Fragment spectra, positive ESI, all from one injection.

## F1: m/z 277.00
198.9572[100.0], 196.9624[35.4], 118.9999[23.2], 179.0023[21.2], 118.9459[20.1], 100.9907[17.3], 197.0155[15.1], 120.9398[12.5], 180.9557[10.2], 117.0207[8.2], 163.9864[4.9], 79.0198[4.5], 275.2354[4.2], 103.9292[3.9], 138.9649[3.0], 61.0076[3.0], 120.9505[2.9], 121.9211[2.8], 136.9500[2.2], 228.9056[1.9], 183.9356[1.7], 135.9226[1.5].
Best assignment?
Likely inorganic or metal-containing ion. A better scan would help confirm this. Confidence 0.78. RT 1.5 min.

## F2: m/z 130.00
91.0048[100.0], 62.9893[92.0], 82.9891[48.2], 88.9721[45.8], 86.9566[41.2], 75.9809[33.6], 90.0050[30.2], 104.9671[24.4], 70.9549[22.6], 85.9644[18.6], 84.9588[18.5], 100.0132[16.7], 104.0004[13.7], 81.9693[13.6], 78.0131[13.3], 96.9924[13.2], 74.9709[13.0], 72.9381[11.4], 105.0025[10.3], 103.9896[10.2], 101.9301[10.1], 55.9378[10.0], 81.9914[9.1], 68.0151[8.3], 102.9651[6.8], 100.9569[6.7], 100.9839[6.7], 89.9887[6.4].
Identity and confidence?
Likely inorganic or metal-containing ion. A better scan would help confirm this. Confidence 0.78. RT 1.5 min.

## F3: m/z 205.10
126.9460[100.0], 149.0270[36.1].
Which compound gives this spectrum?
Likely inorganic or metal-containing ion. A better scan would help confirm this. Confidence 0.78. RT 1.5 min.

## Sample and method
Acquired on: ABI Sciex 5600 TripleTOF
Preparation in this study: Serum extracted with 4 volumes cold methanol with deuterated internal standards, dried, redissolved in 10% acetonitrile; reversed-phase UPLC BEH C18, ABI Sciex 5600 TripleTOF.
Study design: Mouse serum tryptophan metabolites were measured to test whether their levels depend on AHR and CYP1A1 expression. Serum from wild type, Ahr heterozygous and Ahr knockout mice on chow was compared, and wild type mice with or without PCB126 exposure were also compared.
Run type: standard
Sample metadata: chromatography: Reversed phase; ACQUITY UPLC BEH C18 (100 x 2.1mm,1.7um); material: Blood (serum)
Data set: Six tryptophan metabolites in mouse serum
